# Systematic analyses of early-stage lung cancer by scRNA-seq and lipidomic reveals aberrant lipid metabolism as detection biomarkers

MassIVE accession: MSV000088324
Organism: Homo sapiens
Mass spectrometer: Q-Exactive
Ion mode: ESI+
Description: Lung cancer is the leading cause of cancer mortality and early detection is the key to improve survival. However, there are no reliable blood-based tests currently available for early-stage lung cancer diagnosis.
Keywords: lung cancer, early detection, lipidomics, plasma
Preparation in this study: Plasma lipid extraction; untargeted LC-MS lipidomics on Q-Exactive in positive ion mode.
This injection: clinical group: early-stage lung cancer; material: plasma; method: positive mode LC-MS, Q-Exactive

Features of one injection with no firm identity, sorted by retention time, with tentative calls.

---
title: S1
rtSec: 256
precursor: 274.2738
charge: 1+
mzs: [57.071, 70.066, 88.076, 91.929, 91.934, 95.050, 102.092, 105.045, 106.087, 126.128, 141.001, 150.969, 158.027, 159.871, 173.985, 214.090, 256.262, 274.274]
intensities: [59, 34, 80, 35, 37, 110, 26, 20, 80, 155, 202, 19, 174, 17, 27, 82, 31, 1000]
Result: Ion formula C16H36NO2+; adduct and structure open.

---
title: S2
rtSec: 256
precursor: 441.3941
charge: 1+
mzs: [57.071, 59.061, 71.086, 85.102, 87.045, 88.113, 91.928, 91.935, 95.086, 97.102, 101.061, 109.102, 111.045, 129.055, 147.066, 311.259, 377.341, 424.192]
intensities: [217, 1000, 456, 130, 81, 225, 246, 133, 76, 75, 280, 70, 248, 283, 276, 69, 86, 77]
assignment: ["C4H9+", null, "C5H11+", "C6H13+", "C4H7O2+", null, null, null, "C7H11+", "C7H13+", "C5H9O2+", "C8H13+", "C6H7O2+", "C6H9O3+", "C6H11O4+", "C19H35O3+ loss of C8H18O", "C25H45O2+ loss of C2H8O2", null]
Result: C27H53O4+; most likely C27H52O4 as [M+H]+. No structure assigned.
Ranked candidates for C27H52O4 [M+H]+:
- 0.14 CCCCCCCCCCCCCOC(=O)CCCCC(=O)OCCCCCCCC (in silico)
- 0.86 not listed

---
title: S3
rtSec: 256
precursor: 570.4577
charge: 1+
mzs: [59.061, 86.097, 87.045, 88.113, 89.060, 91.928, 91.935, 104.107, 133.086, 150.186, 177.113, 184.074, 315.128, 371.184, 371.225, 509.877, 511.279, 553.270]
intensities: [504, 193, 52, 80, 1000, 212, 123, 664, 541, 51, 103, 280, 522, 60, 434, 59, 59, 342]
assignment: [null, null, "C4H7O2+", null, "C4H9O2+", null, null, null, "C6H13O3+", null, "C8H17O4+", null, null, null, null, null, null, null]
Result: Ion formula C29H64NO9+; adduct and structure open. Likely class: Organooxygen compounds. This scan alone may not settle the call.

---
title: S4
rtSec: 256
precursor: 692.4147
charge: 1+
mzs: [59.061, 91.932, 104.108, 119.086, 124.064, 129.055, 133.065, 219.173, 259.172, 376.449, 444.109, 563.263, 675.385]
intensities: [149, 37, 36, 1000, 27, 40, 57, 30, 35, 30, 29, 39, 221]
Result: By mass alone: 119.086 C9H11+, 59.061 C2H7N2+. Formula candidates: C36H58N3O10+ 0.10.

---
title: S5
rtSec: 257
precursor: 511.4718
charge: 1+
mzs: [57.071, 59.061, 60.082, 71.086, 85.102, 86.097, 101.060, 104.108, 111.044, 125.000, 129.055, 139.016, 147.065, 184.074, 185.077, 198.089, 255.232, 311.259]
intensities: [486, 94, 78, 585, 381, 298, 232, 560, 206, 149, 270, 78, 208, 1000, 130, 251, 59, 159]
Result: By mass alone: 104.108 C5H14NO+, 86.097 C5H12N+, 85.102 C6H13+, 71.086 C5H11+, 60.082 C3H10N+, 59.061 C2H7N2+, 57.071 C4H9+. Possible markers: 104.108 (choline).

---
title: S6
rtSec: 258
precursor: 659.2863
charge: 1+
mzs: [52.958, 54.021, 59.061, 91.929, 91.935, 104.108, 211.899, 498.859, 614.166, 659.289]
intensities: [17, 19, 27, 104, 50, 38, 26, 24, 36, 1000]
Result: By mass alone: 104.108 C5H14NO+, 59.061 C2H7N2+. Possible markers: 104.108 (choline).

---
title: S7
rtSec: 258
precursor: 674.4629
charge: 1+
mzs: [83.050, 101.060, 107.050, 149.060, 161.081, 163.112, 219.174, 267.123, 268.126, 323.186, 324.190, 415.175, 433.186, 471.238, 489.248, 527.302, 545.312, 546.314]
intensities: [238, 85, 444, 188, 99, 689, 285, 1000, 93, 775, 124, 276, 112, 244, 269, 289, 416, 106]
assignment: ["C5H7O+", "C5H9O2+", "C7H7O+ hydroxybenzyl", "C9H9O2+", "C7H13O4+", "C11H15O+", "C15H23O+ from *Cc1cc(C(C)(C)C)c(O)c(C(C)(C)C)c1", "C14H19O5+", null, "C18H27O5+", null, null, "C23H29O8+", null, "C27H37O8+ loss of C12H27N", null, "C31H45O8+ loss of C8H19N", null]
Result: [M+NH4]+ of C39H60O8, probably CC(C)(C)c1cc(CCC(=O)OCC(CO)(CO)COC(=O)CCc2cc(C(C)(C)C)c(O)c(C(C)(C)C)c2)cc(C(C)(C)C)c1O.
Ranked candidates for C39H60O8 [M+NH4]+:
- 0.76 CC(C)(C)c1cc(CCC(=O)OCC(CO)(CO)COC(=O)CCc2cc(C(C)(C)C)c(O)c(C(C)(C)C)c2)cc(C(C)(C)C)c1O
- 0.24 not listed

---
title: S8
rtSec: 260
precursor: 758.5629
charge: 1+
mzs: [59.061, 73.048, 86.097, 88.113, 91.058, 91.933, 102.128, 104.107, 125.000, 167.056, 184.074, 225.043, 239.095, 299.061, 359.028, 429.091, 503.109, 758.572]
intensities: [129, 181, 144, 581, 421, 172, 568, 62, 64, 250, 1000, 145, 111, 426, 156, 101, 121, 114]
assignment: [null, null, "C5H12N+", "C5H14N+", null, null, "C6H16N+", "C5H14NO+", "C2H6O4P+", null, null, null, null, null, null, null, null, "precursor"]
Result: Tentative composition C42H81NO8P+.

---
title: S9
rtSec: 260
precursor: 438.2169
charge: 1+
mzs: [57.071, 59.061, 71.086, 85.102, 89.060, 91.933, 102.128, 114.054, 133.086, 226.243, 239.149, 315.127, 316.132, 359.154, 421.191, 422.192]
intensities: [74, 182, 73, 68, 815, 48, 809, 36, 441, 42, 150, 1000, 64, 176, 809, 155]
assignment: ["C4H9+", null, "C5H11+", "C6H13+", null, null, null, null, null, null, null, null, null, "C19H29Cl2O2+ loss of C2H9NO2", "C21H35Cl2O4+ loss of NH3", null]
Result: Ion formula C21H38Cl2NO4+; adduct and structure open. Likely class: Benzene and substituted derivatives.

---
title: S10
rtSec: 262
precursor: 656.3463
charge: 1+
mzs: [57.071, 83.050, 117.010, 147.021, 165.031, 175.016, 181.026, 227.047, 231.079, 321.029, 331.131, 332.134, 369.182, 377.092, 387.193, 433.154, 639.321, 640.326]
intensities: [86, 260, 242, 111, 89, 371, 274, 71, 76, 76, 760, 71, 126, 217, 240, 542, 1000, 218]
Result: Losses from the precursor: NH3 to 639.321. By mass alone: 57.071 C4H9+.

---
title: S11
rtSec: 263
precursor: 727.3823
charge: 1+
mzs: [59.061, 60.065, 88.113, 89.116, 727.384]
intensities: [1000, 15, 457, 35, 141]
assignment: ["C2H7N2+", null, "C5H14N+", null, "precursor"]
Result: Tentative composition C36H61N2O9P2+. Another ion of the same compound would help confirm this.

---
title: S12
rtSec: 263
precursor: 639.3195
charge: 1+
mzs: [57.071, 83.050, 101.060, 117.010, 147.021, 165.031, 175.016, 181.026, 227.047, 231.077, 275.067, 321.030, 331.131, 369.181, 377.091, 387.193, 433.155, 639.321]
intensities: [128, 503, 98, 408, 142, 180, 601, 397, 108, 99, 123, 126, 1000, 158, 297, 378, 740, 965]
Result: By mass alone: 57.071 C4H9+.

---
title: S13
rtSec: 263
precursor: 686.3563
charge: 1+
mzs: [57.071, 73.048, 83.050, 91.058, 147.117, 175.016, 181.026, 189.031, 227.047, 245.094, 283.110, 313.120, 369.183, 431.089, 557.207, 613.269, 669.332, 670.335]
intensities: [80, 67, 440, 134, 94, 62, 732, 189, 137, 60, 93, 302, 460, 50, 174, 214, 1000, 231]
assignment: ["C4H9+", null, "C5H7O+", null, "C11H15+", "C6H8O4P+", "C5H10O5P+", "C7H10O4P+", "C10H12O4P+", "C11H18O4P+", "C14H20O4P+", "C15H22O5P+", "C19H30O5P+", null, "C26H39O9P2+ loss of C8H19N", "C30H47O9P2+ loss of C4H11N", "C34H55O9P2+ loss of NH3", null]
Result: C34H58NO9P2+; most likely C34H54O9P2 as [M+NH4]+. No structure assigned.

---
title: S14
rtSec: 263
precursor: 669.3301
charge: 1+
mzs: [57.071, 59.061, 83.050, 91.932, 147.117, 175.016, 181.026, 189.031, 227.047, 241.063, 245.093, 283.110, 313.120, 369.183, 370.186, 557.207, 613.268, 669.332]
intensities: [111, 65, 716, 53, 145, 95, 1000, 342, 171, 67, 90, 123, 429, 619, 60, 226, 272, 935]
assignment: ["C4H9+", null, "C5H7O+", null, "C11H15+", "C6H8O4P+", "C5H10O5P+", "C7H10O4P+", "C10H12O4P+", "C11H14O4P+", "C11H18O4P+", "C14H20O4P+", "C15H22O5P+", "C19H30O5P+", null, "C26H39O9P2+ loss of C8H16", "C30H47O9P2+ loss of C4H8", "precursor"]
Result: C34H55O9P2+; most likely C34H54O9P2 as [M+H]+. No structure assigned.
Ranked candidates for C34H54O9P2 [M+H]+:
- 0.19 COP(=O)(OCC1(CO)COP(=O)(Oc2ccc(C(C)(C)C)cc2C(C)(C)C)OC1)Oc1ccc(C(C)(C)C)cc1C(C)(C)C (in silico)
- 0.81 not listed

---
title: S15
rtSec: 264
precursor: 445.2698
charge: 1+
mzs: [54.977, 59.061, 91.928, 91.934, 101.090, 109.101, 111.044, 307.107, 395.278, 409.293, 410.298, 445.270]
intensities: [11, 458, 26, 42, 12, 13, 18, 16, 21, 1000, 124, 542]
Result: Losses from the precursor: HCl to 409.293. By mass alone: 59.061 C2H7N2+.

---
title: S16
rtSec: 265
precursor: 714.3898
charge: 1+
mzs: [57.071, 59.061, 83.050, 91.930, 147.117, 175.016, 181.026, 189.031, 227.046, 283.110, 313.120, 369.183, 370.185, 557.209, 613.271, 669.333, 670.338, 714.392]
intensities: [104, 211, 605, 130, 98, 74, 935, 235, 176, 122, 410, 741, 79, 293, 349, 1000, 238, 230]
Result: Losses from the precursor: C2H7N to 669.333. By mass alone: 59.061 C2H7N2+, 57.071 C4H9+.

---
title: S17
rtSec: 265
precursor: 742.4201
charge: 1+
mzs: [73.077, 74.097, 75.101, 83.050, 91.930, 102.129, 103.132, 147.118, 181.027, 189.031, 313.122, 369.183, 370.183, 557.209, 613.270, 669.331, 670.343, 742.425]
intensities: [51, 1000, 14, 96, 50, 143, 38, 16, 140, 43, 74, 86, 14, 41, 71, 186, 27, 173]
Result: By mass alone: 102.129 C6H16N+, 74.097 C4H12N+, 73.077 C3H9N2+.

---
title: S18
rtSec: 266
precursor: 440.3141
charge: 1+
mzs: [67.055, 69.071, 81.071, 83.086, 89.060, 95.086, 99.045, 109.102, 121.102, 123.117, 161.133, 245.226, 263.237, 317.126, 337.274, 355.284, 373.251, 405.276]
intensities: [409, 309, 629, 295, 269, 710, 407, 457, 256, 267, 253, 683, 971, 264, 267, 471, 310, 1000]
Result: By mass alone: 123.117 C9H15+, 121.102 C9H13+, 109.102 C8H13+, 95.086 C7H11+, 89.060 C4H9O2+, 83.086 C6H11+, 81.071 C6H9+, 69.071 C5H9+, 67.055 C5H7+. Possible markers: 89.060 (polyethylene glycol unit). Formula candidates: C21H47NO6P+ 0.26.

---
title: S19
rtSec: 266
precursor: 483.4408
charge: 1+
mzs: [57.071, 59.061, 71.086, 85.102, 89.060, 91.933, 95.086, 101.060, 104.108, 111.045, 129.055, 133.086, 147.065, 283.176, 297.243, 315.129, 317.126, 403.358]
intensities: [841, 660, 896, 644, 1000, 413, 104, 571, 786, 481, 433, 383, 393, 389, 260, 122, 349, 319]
assignment: ["C4H9+", null, "C5H11+", "C6H13+", null, null, "C7H11+", "C5H9O2+", null, "C6H7O2+", "C6H9O3+", null, "C6H11O4+", null, "C18H33O3+ loss of C12H26O", null, null, "C27H47O2+ loss of C3H12O2"]
Result: C30H59O4+; most likely C30H58O4 as [M+H]+. No structure assigned. Likely class: Fatty Acyls. This scan alone may not settle the call.
Ranked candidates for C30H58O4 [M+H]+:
- 0.21 bis(10-methylundecyl) hexanedioate, CC(C)CCCCCCCCCOC(=O)CCCCC(=O)OCCCCCCCCCC(C)C
- 0.08 didodecyl hexanedioate, CCCCCCCCCCCCOC(=O)CCCCC(=O)OCCCCCCCCCCCC
- 0.04 bis(2-ethyldecyl) hexanedioate, CCCCCCCCC(CC)COC(=O)CCCCC(=O)OCC(CC)CCCCCCCC
- 0.04 bis(2-butyloctyl) hexanedioate, CCCCCCC(CCCC)COC(=O)CCCCC(=O)OCC(CCCC)CCCCCC
- 0.63 not listed

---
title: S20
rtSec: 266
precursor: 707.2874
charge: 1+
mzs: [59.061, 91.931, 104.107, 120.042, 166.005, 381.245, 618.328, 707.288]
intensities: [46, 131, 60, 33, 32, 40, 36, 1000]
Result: Tentative composition C34H54KO9P2+. Another ion of the same compound would help confirm this.

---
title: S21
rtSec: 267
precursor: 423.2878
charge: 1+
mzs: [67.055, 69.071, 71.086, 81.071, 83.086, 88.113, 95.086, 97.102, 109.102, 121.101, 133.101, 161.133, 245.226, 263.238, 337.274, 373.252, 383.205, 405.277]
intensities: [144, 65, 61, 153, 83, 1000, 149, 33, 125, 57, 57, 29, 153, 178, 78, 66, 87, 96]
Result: By mass alone: 121.101 C9H13+, 109.102 C8H13+, 95.086 C7H11+, 88.113 C5H14N+, 83.086 C6H11+, 81.071 C6H9+, 71.086 C5H11+, 69.071 C5H9+, 67.055 C5H7+. Formula candidates: C23H39N2O5+ 0.30.

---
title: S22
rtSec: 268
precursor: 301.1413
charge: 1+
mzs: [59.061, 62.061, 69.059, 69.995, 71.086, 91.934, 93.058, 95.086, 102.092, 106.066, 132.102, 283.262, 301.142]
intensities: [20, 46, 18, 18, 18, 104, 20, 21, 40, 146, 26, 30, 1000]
assignment: ["C2H7N2+", "C2H8NO+", null, null, "C5H11+", null, null, "C7H11+", "C5H12NO+ loss of C8H9NO5", "C7H8N+ loss of C6H13NO6", "C6H14NO2+ loss of C7H7NO4", null, "precursor"]
Result: Tentative composition C13H21N2O6+. The call may need more than this one scan.

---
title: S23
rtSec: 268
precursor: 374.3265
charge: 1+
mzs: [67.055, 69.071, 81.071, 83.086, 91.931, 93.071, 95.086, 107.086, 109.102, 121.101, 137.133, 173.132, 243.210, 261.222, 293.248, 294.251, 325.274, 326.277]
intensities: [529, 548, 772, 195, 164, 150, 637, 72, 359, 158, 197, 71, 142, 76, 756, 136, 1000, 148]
assignment: ["C5H7+", "C5H9+", "C6H9+", "C6H11+", null, "C7H9+", "C7H11+", "C8H11+", "C8H13+", "C9H13+", "C10H17+", "C13H17+", "C18H27+ loss of C3H17NO4", "C18H29O+ loss of C3H15NO3", "C19H33O2+ loss of C2H11NO2", null, "C20H37O3+ loss of CH7NO", null]
Result: C21H44NO4+; most likely C21H40O4 as [M+NH4]+. No structure assigned.

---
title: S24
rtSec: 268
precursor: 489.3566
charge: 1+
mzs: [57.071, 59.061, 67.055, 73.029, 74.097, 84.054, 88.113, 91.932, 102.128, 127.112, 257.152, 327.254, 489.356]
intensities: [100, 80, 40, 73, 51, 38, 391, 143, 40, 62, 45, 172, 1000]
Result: Tentative composition C28H50NaO5+. Another ion of the same compound would help confirm this.

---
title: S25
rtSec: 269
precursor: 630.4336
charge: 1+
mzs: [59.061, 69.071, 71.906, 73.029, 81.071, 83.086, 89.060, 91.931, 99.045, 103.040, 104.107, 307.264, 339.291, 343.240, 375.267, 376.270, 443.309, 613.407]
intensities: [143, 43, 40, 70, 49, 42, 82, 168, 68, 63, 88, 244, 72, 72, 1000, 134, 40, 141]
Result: Losses from the precursor: NH3 to 613.407. By mass alone: 104.107 C5H14NO+, 103.040 C4H7O3+, 89.060 C4H9O2+, 73.029 C3H5O2+, 59.061 C2H7N2+.
